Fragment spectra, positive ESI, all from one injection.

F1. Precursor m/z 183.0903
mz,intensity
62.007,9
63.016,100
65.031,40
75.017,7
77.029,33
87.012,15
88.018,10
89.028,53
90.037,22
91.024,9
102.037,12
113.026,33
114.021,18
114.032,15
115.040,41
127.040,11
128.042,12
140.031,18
Best ion formula, uncertain: C12H11N2+. A better scan would help confirm this. Much of the strong signal is not assigned to this ion. It comes off at 1.1 min.

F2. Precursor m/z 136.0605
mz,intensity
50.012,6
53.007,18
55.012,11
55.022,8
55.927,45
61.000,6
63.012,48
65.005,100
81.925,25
Best ion formula, uncertain: C5H6N5+. A better scan would help confirm this. Much of the strong signal is not assigned to this ion. It comes off at 1.1 min.

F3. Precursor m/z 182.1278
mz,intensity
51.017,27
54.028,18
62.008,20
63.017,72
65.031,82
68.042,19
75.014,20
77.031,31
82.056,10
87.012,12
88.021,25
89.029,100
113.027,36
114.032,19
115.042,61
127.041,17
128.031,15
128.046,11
Best ion formula, uncertain: C9H16N3O+. A better scan would help confirm this. Much of the strong signal is not assigned to this ion. It comes off at 1.1 min.

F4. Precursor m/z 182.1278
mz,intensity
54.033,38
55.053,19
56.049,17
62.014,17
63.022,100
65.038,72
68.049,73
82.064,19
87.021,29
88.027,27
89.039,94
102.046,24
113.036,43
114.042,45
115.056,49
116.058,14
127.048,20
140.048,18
Best ion formula, uncertain: C9H16N3O+. It comes off at 1.1 min.
Peak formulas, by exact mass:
89.039 C7H5+ (C2H11N3O lost)
82.064 C5H8N+
68.049 C4H6N+
65.038 C5H5+
63.022 C5H3+
56.049 C3H6N+
55.053 C4H7+
54.033 C3H4N+

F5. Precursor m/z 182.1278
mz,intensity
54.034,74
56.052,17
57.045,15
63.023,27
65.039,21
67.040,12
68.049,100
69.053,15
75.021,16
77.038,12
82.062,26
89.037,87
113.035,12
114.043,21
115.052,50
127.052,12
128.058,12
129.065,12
Best ion formula, uncertain: C9H16N3O+. It comes off at 1.1 min.
Peak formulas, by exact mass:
89.037 C7H5+ (C2H11N3O lost)
77.038 C6H5+
68.049 C4H6N+
65.039 C5H5+
63.023 C5H3+
57.045 C2H5N2+
54.034 C3H4N+

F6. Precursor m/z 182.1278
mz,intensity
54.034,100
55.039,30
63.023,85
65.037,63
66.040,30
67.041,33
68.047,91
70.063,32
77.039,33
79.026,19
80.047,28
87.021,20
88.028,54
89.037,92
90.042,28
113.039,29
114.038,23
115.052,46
Best ion formula, uncertain: C9H16N3O+. A better scan would help confirm this. Much of the strong signal is not assigned to this ion. It comes off at 1.1 min.

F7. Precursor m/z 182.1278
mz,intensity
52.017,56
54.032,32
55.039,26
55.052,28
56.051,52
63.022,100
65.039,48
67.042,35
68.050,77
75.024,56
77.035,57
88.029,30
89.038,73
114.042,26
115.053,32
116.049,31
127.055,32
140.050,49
Best ion formula, uncertain: C9H16N3O+. A better scan would help confirm this. Much of the strong signal is not assigned to this ion. It comes off at 1.1 min.

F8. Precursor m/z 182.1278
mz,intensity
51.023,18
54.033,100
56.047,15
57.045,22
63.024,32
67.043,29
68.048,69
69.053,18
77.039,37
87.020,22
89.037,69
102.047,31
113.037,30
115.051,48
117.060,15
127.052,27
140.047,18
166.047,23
Best ion formula, uncertain: C9H16N3O+. It comes off at 1.1 min.
Peak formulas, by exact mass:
89.037 C7H5+ (C2H11N3O lost)
77.039 C6H5+
68.048 C4H6N+
63.024 C5H3+
57.045 C2H5N2+
54.033 C3H4N+
51.023 C4H3+

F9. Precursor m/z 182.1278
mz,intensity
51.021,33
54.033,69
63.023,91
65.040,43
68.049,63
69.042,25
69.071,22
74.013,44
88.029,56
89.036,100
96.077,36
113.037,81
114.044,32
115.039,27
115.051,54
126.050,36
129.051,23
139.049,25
Best ion formula, uncertain: C9H16N3O+. A better scan would help confirm this. Much of the strong signal is not assigned to this ion. It comes off at 1.2 min.

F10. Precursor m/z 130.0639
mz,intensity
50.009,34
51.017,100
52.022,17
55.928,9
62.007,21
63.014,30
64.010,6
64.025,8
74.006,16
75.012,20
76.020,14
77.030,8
Best ion formula, uncertain: C9H8N+. Much of the strong signal is not assigned to this ion. It comes off at 1.2 min.

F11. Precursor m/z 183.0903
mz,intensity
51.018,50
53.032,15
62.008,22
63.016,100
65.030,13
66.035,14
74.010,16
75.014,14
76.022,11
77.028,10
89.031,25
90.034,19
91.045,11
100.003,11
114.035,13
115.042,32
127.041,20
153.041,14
Best ion formula, uncertain: C12H11N2+. A better scan would help confirm this. Much of the strong signal is not assigned to this ion. It comes off at 1.2 min.

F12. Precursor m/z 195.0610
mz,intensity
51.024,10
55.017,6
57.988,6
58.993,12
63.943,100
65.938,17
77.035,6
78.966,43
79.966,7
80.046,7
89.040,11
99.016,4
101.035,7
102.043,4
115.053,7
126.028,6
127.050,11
Best ion formula, uncertain: C8H12NaO4+. Another ion of the same compound would help confirm this. Much of the strong signal is not assigned to this ion. It comes off at 1.2 min.

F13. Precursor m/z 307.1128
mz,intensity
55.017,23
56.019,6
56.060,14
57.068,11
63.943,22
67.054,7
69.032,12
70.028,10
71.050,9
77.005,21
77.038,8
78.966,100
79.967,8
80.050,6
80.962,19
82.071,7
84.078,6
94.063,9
Low-mass fragments fit 80.050 C5H6N+, 71.050 C4H7O+, 70.028 C3H4NO+, 57.068 C4H9+, 55.017 C3H3O+. Ranked ion formulas (unconfirmed): C12H23N2O3S2+ (score 0.09, explains 66%). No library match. It comes off at 1.2 min.

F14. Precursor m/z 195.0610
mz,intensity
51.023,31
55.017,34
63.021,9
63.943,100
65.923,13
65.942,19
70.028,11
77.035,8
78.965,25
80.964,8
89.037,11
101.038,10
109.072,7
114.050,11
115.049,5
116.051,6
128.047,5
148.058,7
Best ion formula, uncertain: C8H12NaO4+. Another ion of the same compound would help confirm this. Much of the strong signal is not assigned to this ion. It comes off at 1.2 min.

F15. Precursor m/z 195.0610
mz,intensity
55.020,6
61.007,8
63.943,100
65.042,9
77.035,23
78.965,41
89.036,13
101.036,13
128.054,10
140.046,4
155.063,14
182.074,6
Best ion formula, uncertain: C8H12NaO4+. Another ion of the same compound would help confirm this. Much of the strong signal is not assigned to this ion. It comes off at 1.2 min.

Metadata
Organism: Antarctic bacteria
Acquired on: Agilent QTOF
Study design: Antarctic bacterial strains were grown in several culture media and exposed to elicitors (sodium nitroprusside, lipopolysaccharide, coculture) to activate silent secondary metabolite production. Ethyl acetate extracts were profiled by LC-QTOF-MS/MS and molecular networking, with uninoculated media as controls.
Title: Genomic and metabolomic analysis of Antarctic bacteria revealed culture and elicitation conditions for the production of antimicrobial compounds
Tags: Metabolome, Antarctic, Bacteria
